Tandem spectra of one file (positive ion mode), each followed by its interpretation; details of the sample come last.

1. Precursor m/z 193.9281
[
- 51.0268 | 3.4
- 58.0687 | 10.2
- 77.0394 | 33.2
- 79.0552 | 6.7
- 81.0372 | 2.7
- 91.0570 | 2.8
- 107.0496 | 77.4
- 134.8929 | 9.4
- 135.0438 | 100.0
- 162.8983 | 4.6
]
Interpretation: Unknown. tR 27.4 min.

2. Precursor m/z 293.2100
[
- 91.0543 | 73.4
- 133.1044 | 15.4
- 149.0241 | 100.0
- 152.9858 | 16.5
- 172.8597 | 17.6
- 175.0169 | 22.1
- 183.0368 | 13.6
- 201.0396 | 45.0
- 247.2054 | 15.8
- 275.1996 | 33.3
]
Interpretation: Tentative composition C18H29O3+. tR 27.4 min.

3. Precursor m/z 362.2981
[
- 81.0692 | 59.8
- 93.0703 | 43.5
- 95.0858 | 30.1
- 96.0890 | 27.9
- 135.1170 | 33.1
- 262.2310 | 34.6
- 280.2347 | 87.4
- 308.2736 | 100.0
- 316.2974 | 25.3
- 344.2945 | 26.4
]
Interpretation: C20H41O5+; most likely C20H40O5 as [M+H]+. No structure assigned. The selected precursor is its M+1 isotope peak. Confidence 0.74. tR 27.5 min.

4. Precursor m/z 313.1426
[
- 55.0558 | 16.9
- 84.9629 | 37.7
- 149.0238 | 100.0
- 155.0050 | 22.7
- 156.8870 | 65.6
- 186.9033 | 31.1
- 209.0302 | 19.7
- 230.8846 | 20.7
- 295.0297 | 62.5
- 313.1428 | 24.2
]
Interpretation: [M+H]+ of C19H20O4; a weak lead is Benzyl butyl phthalate, CCCCOC(=O)c1ccccc1C(=O)OCc1ccccc1 or something close to it. Much of the strong signal is not assigned to this ion. tR 27.7 min.

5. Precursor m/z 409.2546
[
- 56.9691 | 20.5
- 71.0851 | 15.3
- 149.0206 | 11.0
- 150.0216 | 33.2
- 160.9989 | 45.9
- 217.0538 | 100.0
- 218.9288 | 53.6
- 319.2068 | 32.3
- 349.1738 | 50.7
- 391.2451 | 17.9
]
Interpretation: Neutral losses: H2O to 391.2451. By mass alone: 71.0851 C5H11+. tR 28.0 min.

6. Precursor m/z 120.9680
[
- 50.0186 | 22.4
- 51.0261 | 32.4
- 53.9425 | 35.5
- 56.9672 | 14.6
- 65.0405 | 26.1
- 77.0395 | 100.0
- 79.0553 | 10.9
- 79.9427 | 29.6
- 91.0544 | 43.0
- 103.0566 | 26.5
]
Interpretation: Unassigned. tR 28.0 min.

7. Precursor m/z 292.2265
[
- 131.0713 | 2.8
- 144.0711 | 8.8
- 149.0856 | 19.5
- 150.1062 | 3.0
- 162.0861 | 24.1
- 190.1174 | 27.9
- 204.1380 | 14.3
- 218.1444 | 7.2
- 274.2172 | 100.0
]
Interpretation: C18H30NO2+; most likely C18H29NO2 as [M+H]+. No structure assigned. Confidence 0.79. tR 28.2 min.
Annotated peaks: m/z 274.2172 C18H28NO+ (H2O lost); m/z 204.1380 C13H18NO+ (C5H12O lost)

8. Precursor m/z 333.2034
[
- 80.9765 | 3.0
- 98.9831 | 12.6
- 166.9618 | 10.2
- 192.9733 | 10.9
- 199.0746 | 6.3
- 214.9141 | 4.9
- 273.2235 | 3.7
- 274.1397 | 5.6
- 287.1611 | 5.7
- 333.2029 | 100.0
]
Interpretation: Tentative composition C18H30NaO4+. Another ion of the same compound would help confirm this. tR 28.3 min.

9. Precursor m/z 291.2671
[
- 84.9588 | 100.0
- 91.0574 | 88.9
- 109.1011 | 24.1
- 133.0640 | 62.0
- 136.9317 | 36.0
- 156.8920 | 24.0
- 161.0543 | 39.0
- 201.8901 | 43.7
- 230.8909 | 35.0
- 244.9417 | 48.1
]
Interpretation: By mass alone: 109.1011 C8H13+. tR 28.5 min.

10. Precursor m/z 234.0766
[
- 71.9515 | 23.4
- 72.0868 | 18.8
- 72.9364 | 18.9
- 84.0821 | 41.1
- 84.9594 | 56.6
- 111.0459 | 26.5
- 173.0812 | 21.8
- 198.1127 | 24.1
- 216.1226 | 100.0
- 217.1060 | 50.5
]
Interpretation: By mass alone: 84.0821 C5H10N+. Possible markers: 84.0821 (lysine or pipecolate immonium). tR 28.6 min.

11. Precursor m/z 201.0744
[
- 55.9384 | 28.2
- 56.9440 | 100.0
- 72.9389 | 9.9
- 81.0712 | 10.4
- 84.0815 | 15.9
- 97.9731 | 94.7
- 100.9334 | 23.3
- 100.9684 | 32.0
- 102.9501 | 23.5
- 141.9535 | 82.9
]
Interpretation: No annotation. tR 28.6 min.

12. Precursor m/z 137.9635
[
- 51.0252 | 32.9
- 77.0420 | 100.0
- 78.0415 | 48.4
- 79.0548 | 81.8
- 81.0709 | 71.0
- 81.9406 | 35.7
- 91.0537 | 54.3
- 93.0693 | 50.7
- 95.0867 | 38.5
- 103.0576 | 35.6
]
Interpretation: Unknown. tR 28.7 min.

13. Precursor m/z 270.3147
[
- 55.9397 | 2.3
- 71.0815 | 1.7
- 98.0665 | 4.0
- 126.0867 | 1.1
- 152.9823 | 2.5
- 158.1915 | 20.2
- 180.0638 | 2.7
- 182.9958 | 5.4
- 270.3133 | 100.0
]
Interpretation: Candidate ion formulas, none certain: C18H40N+ (28% of fragment height). tR 28.9 min.

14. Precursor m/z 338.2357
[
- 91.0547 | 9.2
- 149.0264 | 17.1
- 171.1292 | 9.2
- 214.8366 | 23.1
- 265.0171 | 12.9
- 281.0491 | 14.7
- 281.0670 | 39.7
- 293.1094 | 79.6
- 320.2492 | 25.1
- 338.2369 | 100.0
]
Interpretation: By mass alone: 91.0547 C7H7+. tR 29.0 min.

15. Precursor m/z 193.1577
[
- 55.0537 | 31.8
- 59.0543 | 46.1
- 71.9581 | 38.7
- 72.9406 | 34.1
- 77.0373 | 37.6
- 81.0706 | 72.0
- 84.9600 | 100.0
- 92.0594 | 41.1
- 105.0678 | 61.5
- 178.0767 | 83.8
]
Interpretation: By mass alone: 81.0706 C6H9+, 55.0537 C4H7+. tR 29.0 min.

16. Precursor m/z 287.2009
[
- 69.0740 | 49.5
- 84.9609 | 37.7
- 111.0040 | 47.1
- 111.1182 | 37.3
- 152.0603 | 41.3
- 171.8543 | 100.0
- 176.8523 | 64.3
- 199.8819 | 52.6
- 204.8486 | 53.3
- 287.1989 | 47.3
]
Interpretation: By mass alone: 111.1182 C8H15+. tR 29.4 min.

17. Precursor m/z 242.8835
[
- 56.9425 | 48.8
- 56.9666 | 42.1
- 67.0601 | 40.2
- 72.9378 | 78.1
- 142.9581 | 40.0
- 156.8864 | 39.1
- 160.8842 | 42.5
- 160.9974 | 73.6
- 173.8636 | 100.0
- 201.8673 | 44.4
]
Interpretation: Unknown. tR 29.5 min.

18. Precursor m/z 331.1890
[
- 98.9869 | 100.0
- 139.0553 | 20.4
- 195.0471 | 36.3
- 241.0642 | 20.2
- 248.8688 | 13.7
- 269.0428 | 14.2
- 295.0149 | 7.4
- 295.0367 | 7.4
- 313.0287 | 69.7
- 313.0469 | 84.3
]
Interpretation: Ion formula C18H28NaO4+; adduct and structure open. Another ion of the same compound would help confirm this. tR 29.6 min.

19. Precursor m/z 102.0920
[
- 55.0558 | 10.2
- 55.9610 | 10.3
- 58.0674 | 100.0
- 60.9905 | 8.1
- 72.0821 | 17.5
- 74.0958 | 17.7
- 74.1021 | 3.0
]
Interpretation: Tentative composition C5H12NO+. The call may need more than this one scan. Much of the strong signal is not assigned to this ion. tR 29.7 min.

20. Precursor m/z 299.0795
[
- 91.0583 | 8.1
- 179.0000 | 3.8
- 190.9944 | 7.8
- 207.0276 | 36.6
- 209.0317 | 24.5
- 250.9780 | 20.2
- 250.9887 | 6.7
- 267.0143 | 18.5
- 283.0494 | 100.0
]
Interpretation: Candidate ion formulas, none certain: C11H15N4O4S+ (65% of fragment height). tR 29.7 min.

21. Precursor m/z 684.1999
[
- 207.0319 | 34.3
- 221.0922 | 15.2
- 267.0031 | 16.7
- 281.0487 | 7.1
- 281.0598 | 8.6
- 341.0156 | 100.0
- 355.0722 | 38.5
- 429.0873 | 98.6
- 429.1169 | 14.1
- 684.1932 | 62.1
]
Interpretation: Reads as siloxane background ion. Confidence 0.95. tR 29.8 min.

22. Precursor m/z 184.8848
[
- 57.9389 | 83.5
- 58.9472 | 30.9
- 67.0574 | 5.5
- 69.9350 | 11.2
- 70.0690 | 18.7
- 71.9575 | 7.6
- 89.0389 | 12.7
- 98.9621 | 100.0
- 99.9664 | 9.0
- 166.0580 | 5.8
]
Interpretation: Reads as inorganic or metal-containing ion. Confidence 0.80. tR 29.8 min.

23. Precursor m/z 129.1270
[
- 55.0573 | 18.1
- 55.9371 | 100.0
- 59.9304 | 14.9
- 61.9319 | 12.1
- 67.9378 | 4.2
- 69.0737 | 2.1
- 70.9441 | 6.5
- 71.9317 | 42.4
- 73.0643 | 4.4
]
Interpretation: C8H17O+; most likely C8H16O as [M+H]+. No structure assigned. Much of the strong signal is not assigned to this ion. tR 29.8 min.

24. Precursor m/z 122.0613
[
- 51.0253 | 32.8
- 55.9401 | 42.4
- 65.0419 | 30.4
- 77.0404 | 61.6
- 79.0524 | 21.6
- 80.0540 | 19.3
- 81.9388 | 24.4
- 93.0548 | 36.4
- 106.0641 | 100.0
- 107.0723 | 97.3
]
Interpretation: Neutral losses: CH3NO to 77.0404. tR 29.9 min.

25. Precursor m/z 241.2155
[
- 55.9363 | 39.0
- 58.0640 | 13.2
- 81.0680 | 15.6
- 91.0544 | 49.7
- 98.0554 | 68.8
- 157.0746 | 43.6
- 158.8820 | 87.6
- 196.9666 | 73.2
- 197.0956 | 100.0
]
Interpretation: Tentative composition C15H29O2+. The call may need more than this one scan. Much of the strong signal is not assigned to this ion. tR 29.9 min.

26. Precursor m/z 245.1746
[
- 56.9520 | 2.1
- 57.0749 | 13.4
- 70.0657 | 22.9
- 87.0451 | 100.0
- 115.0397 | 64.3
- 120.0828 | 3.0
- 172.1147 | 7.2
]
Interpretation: By mass alone: 115.0397 C5H7O3+, 87.0451 C4H7O2+, 70.0657 C4H8N+. Possible markers: 70.0657 (proline immonium). tR 30.0 min.

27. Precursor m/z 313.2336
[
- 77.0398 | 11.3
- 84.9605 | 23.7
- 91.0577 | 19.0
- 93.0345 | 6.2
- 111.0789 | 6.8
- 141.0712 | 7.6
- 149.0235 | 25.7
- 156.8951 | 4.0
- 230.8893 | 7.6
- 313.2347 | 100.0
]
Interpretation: By mass alone: 93.0345 C6H5O+, 77.0398 C6H5+. tR 30.1 min.

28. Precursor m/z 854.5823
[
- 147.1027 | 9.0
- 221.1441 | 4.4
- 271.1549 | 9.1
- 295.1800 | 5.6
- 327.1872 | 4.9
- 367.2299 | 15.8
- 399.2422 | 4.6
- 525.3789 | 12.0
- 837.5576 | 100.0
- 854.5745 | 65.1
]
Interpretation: Neutral losses: NH3 to 837.5576. By mass alone: 147.1027 C7H15O3+. tR 30.3 min.

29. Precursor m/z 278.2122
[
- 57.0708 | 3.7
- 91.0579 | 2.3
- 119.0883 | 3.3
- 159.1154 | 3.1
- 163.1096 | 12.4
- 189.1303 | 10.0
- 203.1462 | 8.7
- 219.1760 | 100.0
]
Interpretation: Ion formula C17H28NO2+; adduct and structure open. This scan alone may not settle the call. Confidence 0.97. tR 30.3 min.
Annotated peaks: m/z 219.1760 C15H23O+ (C2H5NO lost)

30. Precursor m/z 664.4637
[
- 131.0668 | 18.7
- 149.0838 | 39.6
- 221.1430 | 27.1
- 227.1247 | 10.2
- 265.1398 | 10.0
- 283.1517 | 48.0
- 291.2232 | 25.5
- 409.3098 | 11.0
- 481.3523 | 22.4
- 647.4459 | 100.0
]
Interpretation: No confident match or formula. tR 30.4 min.

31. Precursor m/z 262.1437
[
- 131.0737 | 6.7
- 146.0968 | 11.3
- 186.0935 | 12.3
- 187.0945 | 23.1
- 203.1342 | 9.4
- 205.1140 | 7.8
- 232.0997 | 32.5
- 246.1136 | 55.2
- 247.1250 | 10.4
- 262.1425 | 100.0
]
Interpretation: By mass alone: 146.0968 C10H12N+. tR 30.5 min.

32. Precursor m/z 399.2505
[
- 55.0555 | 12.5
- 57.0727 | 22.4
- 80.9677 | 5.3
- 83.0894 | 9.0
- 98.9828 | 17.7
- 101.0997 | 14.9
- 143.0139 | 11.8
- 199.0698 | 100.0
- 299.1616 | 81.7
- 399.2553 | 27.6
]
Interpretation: Ion formula C18H40O7P+; adduct and structure open. This scan alone may not settle the call. tR 30.6 min.

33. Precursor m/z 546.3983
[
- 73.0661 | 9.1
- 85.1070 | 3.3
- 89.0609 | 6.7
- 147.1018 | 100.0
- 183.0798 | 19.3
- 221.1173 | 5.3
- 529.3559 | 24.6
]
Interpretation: By mass alone: 89.0609 C4H9O2+, 73.0661 C4H9O+. tR 30.7 min.

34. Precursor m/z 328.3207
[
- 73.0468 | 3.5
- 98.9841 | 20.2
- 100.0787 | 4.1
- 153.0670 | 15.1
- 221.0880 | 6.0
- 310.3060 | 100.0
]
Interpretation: Tentative composition C20H42NO2+. This scan alone may not settle the call. tR 30.8 min.

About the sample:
Source given for the study: vinegar
Mass spectrometer: Agilent 5977B,  TripleTOF5600
Material: commercial vinegar
Data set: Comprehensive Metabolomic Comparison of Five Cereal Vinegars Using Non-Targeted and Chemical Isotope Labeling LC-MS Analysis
Keywords: GC-MS, LC-MS
